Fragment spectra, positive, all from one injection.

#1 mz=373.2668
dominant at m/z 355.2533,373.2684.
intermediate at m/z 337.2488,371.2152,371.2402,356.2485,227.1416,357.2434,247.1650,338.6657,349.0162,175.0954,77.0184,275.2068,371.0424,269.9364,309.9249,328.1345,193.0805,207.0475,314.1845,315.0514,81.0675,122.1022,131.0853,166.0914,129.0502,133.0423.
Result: Losses from the precursor: H2O to 355.2533. Low-mass fragments fit 131.0853 C10H11+. Observed at 292 s.

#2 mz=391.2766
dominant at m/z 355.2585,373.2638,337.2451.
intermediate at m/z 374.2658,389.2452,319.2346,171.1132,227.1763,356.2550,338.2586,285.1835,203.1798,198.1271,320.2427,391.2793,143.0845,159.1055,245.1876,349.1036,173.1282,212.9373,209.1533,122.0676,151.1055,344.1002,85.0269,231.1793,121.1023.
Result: Losses from the precursor: H2O to 373.2638, 3 H2O to 337.2451. Observed at 294 s.

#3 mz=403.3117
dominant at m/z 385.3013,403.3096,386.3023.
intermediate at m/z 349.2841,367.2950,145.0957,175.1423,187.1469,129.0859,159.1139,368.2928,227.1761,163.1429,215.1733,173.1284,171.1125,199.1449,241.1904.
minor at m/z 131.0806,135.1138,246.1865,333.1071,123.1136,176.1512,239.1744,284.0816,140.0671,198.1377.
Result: Losses from the precursor: H2O to 385.3013. Low-mass fragments fit 163.1429 C7H19N2O2+, 145.0957 C6H13N2O2+. Observed at 267 s.

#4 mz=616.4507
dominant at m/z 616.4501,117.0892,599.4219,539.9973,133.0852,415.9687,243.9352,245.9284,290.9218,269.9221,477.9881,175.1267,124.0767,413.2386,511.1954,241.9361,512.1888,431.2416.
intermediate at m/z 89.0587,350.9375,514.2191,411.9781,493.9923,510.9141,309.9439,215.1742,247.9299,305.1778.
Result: Losses from the precursor: NH3 to 599.4219. Low-mass fragments fit 89.0587 C4H9O2+. Observed at 291 s.

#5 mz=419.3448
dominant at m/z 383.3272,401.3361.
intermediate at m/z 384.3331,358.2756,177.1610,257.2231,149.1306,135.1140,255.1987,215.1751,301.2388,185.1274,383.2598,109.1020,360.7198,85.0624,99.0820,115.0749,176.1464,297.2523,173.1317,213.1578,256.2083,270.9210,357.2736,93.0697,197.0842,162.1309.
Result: Low-mass fragments fit 109.1020 C8H13+, 93.0697 C7H9+. Observed at 310 s.

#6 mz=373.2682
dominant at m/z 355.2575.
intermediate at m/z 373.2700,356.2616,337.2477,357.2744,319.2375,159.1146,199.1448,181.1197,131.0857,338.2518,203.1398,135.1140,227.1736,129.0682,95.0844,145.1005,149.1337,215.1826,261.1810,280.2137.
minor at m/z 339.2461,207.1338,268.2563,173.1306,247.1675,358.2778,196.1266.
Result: Formula candidates: C19H37N2O5+ (65% of fragment height). Top candidate: [M+H]+ of C19H36N2O5. Under C19H37N2O5+: assigned ions: 355.2575 C19H35N2O4+, 337.2477 C19H33N2O3+, 319.2375 C19H31N2O2+, 261.1810 C12H25N2O4+, 247.1675 C16H23O2+, 227.1736 C12H23N2O2+, 207.1338 C8H19N2O4+, 203.1398 C9H19N2O3+, 199.1448 C10H19N2O2+, 173.1306 C13H17+, 145.1005 C11H13+, 131.0857 C10H11+, 95.0844 C7H11+. Losses from the precursor: H2O to 355.2575, 2 H2O to 337.2477. Observed at 316 s.

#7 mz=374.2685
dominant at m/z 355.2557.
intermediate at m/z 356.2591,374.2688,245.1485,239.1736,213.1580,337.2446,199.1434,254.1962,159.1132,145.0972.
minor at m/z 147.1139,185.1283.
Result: Ion formula probably C23H36NO3+. A better scan would help confirm this. Some main peaks are unassigned, so the spectrum may be mixed. Observed at 270 s.

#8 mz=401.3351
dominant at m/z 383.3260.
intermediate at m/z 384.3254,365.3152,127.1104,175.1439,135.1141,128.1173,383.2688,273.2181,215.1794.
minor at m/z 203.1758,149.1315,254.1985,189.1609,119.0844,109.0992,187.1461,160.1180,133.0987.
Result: Ion formula probably C22H45N2O4+. A better scan would help confirm this. Observed at 315 s.
Peak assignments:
- m/z 383.3260 C22H43N2O3+ (H2O lost)
- m/z 365.3152 C22H41N2O2+ (2 H2O lost)
- m/z 273.2181 C14H29N2O3+ (C8H16O lost)
- m/z 215.1794 C16H23+ (C6H22N2O4 lost)
- m/z 203.1758 C10H23N2O2+ (C12H22O2 lost)
- m/z 187.1461 C14H19+
- m/z 175.1439 C8H19N2O2+
- m/z 149.1315 C11H17+
- m/z 127.1104 C8H15O+
- m/z 119.0844 C9H11+

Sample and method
Sample origin: Homo sapiens
Acquired on: impact
Preparation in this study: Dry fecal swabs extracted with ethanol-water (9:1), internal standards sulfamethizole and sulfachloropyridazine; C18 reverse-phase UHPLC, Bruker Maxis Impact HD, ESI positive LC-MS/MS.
Material: feces
Time: day 18
Method: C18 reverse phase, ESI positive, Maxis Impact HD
Extract: ethanol-water (9:1)
Clinical group: healthy
Study: Malawi Legume Study
Repository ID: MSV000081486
